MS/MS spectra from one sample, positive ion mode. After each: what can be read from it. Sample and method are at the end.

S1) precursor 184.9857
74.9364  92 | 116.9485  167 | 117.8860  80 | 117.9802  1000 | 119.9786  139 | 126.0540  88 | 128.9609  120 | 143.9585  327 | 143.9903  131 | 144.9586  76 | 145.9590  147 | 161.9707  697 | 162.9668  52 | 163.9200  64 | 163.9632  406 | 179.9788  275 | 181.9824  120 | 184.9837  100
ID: Likely inorganic or metal-containing ion. Estimated probability 0.80. Observed at 832 s.

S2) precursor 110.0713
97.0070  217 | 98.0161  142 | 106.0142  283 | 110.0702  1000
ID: Tentative composition C5H8N3+. A better scan would help confirm this. Observed at 839 s.

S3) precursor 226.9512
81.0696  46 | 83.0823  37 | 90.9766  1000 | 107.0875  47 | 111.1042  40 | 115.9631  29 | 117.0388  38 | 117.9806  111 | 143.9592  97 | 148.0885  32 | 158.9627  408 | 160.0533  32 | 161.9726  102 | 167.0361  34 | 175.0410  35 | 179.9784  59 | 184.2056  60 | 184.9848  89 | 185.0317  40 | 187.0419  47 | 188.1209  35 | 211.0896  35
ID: Likely inorganic or metal-containing ion. Estimated probability 0.80. Observed at 835 s.

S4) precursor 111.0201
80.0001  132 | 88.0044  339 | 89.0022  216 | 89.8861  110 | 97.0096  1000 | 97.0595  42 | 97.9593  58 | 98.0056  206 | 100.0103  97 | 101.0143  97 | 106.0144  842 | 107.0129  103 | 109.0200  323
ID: Tentative composition C2H8O3P+. A better scan would help confirm this. Some main peaks are unassigned, so the spectrum may be mixed. Observed at 824 s.

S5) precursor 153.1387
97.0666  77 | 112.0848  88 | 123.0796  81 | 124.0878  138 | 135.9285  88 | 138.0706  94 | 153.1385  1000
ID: Tentative composition C9H17N2+. A better scan would help confirm this. Observed at 835 s.

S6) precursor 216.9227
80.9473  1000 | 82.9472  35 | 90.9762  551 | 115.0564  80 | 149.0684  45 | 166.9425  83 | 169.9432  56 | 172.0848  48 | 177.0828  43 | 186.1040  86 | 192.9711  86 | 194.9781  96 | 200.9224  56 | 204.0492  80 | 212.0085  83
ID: Likely inorganic or metal-containing ion. Estimated probability 0.80. Observed at 838 s.

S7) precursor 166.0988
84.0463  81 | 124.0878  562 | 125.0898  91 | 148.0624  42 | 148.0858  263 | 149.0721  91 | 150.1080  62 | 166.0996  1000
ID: Losses from the precursor: NH3 to 149.0721, C2H2O to 124.0878. Formula candidates: C8H12N3O+ (score 0.71, explains 68%). The first would be C8H11N3O as [M+H]+. If C8H12N3O+: fragments: 149.0721 C8H9N2O+, 148.0858 C8H10N3+. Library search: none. Observed at 831 s.

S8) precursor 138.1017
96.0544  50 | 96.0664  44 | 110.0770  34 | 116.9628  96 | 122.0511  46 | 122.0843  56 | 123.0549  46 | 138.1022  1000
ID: Tentative composition C7H12N3+. Observed at 823 s.

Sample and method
Source: Citrus sinensis
Instrument: maXis 4G
Preparation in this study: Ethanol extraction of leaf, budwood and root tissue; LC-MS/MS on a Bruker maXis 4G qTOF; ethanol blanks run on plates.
Extract: ethanol
Setting: orchard grove
Material: Roots
Genotype: rootstock Sour Orange
Strain: Parson Brown scion
Disease rating: 0.5
Title: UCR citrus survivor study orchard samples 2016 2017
